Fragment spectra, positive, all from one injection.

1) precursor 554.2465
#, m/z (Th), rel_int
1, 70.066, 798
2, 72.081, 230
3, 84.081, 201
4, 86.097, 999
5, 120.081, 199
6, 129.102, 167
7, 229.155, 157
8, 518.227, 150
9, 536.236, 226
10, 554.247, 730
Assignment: Losses from the precursor: H2O to 536.236, 2 H2O to 518.227. Small ions: 120.081 C8H10N+, 86.097 C5H12N+, 84.081 C5H10N+, 72.081 C4H10N+, 70.066 C4H8N+. Candidate ion formulas, none certain: C27H37N3NaO8+ 0.30. RT = 3.7 min

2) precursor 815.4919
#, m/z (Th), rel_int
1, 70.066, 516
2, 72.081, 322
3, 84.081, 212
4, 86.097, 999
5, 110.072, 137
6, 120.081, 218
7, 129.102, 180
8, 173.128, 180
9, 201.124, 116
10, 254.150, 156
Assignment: Small ions: 120.081 C8H10N+, 110.072 C5H8N3+, 86.097 C5H12N+, 84.081 C5H10N+, 72.081 C4H10N+, 70.066 C4H8N+. RT = 3.8 min

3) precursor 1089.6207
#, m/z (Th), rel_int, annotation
1, 70.066, 769, C4H8N+
2, 72.081, 318, C4H10N+
3, 86.097, 999, C5H12N+
4, 120.081, 979, C8H10N+
5, 167.082, 391, C8H11N2O2+
6, 185.092, 334, C8H13N2O3+
7, 185.165, 696, C10H21N2O+
8, 213.160, 721, C11H21N2O2+
9, 219.151, 439, 
10, 282.108, 228, C12H16N3O5+
Assignment: Ion formula probably C52H85N10O15+. Confidence 0.74. RT = 3.8 min

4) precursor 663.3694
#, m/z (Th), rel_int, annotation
1, 70.066, 999, C4H8N+
2, 72.081, 232, C4H10N+
3, 84.081, 209, C5H10N+
4, 86.097, 589, C5H12N+
5, 120.081, 229, C8H10N+
6, 129.102, 177, 
7, 308.158, 189, C13H23N3NaO4+
8, 407.229, 166, 
9, 550.285, 314, C24H41N5NaO8+
10, 663.369, 711, precursor
Assignment: Ion formula probably C30H52N6NaO9+. This ion alone may not settle the call. Confidence 0.73. RT = 3.8 min

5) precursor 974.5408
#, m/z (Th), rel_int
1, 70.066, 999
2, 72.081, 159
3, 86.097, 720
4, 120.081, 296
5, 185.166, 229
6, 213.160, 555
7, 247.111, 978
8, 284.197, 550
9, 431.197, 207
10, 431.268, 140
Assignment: Small ions: 120.081 C8H10N+, 86.097 C5H12N+, 72.081 C4H10N+, 70.066 C4H8N+. RT = 3.8 min

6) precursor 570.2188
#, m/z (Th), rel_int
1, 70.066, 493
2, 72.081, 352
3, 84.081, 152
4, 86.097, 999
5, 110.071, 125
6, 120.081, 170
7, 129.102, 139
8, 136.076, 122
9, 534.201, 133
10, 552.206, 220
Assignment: Small ions: 136.076 C8H10NO+, 120.081 C8H10N+, 110.071 C5H8N3+, 86.097 C5H12N+, 84.081 C5H10N+, 72.081 C4H10N+, 70.066 C4H8N+. Candidate ion formulas, none certain: C27H32N5O9+ 0.18; C25H37N3O10P+ 0.08. RT = 3.8 min

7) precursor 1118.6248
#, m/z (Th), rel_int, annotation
1, 70.065, 685, C4H8N+
2, 72.081, 318, C4H10N+
3, 86.097, 470, C5H12N+
4, 125.071, 435, C6H9N2O+
5, 199.181, 530, C11H23N2O+
6, 227.176, 999, C12H23N2O2+
7, 256.145, 390, C15H18N3O+
8, 284.139, 542, C16H18N3O2+
9, 326.244, 371, C17H32N3O3+
10, 531.256, 491, 
Assignment: Ion formula probably C56H84N11O13+. Class: Polypeptides. Confidence 0.77. RT = 3.8 min

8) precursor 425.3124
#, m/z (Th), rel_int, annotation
1, 70.066, 128, C4H8N+
2, 72.081, 495, C4H10N+
3, 86.097, 848, C5H12N+
4, 120.081, 35, 
5, 171.149, 37, 
6, 185.165, 34, 
7, 199.181, 877, C11H23N2O+
8, 227.176, 999, C12H23N2O2+
9, 326.245, 237, C17H32N3O3+ (loss of C5H9NO)
Assignment: Ion formula probably C22H41N4O4+. Confidence 0.59. RT = 3.8 min

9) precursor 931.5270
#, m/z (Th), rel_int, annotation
1, 70.065, 999, C4H8N+
2, 72.081, 462, C4H10N+
3, 84.081, 359, C5H10N+
4, 86.097, 942, C5H12N+
5, 110.072, 279, C5H8N3+
6, 120.081, 427, C8H10N+
7, 129.102, 253, 
8, 136.076, 126, C8H10NO+
9, 159.092, 938, C10H11N2+
10, 272.175, 103, 
Assignment: Ion formula probably C44H71N10O12+. A better scan would help confirm this. Confidence 0.80. RT = 3.9 min.
Candidates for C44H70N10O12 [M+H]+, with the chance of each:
12% CC(C)CC(NC(=O)C(CC(C)C)NC(=O)C(CO)NC(=O)CNC(=O)CNC(=O)C(CC(C)C)NC(=O)C(Cc1c[nH]c2ccccc12)NC(=O)C(NC(=O)C(N)CO)C(C)C)C(=O)O
88% not listed

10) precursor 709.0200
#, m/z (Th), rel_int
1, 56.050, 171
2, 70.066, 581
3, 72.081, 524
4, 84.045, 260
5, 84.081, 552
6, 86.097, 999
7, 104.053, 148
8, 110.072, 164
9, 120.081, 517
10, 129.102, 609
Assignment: Small ions: 120.081 C8H10N+, 110.072 C5H8N3+, 86.097 C5H12N+, 84.081 C5H10N+, 84.045 C4H6NO+, 72.081 C4H10N+, 70.066 C4H8N+, 56.050 C3H6N+. RT = 3.9 min

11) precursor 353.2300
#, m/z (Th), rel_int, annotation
1, 55.055, 321, C4H7+
2, 83.049, 300, C5H7O+
3, 93.070, 281, C7H9+
4, 101.060, 999, C5H9O2+
5, 111.044, 767, C6H7O2+
6, 119.086, 264, C9H11+
7, 129.055, 567, C6H9O3+
8, 147.065, 297, C6H11O4+
9, 181.087, 241, C10H13O3+
10, 317.211, 277, C20H29O3+ (loss of 2 H2O)
Assignment: Tentatively PGI2, CCCCCC(O)C=CC1C(O)CC2OC(=CCCCC(=O)O)CC21 or a related isomer (C20H32O5, [M+H]+). Confidence 0.53. RT = 3.9 min.
Candidates, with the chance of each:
30% 6-keto-PGF1a, CCCCCC(O)C=CC1C(O)CC(O)C1CC(=O)CCCCC(=O)O as [M+H-H2O]+
19% PGI2, CCCCCC(O)C=CC1C(O)CC2OC(=CCCCC(=O)O)CC21 as [M+H]+
51% not listed

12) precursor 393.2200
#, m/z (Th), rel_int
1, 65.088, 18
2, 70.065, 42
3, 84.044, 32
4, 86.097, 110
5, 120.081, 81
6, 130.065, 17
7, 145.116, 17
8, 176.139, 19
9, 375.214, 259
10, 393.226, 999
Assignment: Small ions: 130.065 C9H8N+, 120.081 C8H10N+, 86.097 C5H12N+, 84.044 C4H6NO+, 70.065 C4H8N+. RT = 3.9 min

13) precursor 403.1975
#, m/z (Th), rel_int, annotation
1, 70.066, 999, C4H8N+
2, 86.097, 52, C5H12N+
3, 125.071, 613, C6H9N2O+
4, 130.065, 78, C9H8N+
5, 159.092, 402, C10H11N2+
6, 170.061, 46, C11H8NO+
7, 256.145, 391, C15H18N3O+
8, 284.140, 329, C16H18N3O2+
9, 289.118, 196, C15H17N2O4+
10, 306.145, 99, C15H20N3O4+ (loss of C5H7NO)
Assignment: Tentatively CC(O)C(NC(=O)C(Cc1c[nH]c2ccccc12)NC(=O)C1CCCN1)C(=O)O or a related isomer (C20H26N4O5, [M+H]+). Class: Carboxylic acids and derivatives. Confidence 0.53. RT = 3.9 min.
Candidates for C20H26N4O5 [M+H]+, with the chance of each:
44% CC(O)C(NC(=O)C(Cc1c[nH]c2ccccc12)NC(=O)C1CCCN1)C(=O)O
56% not listed

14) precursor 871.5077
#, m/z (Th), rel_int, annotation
1, 70.066, 999, C4H8N+
2, 72.081, 429, C4H10N+
3, 86.097, 883, C5H12N+
4, 120.081, 277, C8H10N+
5, 129.102, 310, 
6, 136.076, 321, C8H10NO+
7, 159.092, 330, C10H11N2+
8, 199.180, 303, C11H23N2O+
9, 227.175, 457, C12H23N2O2+
10, 284.139, 473, C16H18N3O2+
Assignment: Ion formula probably C47H67N8O8+. This ion alone may not settle the call. Confidence 0.67. RT = 3.9 min

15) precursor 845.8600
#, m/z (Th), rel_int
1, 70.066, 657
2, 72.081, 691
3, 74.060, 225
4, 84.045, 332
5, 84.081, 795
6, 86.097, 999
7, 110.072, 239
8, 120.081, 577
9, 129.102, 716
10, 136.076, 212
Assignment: Small ions: 136.076 C8H10NO+, 120.081 C8H10N+, 110.072 C5H8N3+, 86.097 C5H12N+, 84.081 C5H10N+, 84.045 C4H6NO+, 74.060 C3H8NO+, 72.081 C4H10N+, 70.066 C4H8N+. RT = 4.0 min

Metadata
Organism or sample type: Mus musculus
MS platform: Q Exactive
Preparation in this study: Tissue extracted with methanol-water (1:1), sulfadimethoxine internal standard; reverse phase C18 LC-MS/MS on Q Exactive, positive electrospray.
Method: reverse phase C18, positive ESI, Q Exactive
Extract: methanol-water (1:1)
Material: ileum
Study: ABX 3D Mouse Plates 1-16
Accession: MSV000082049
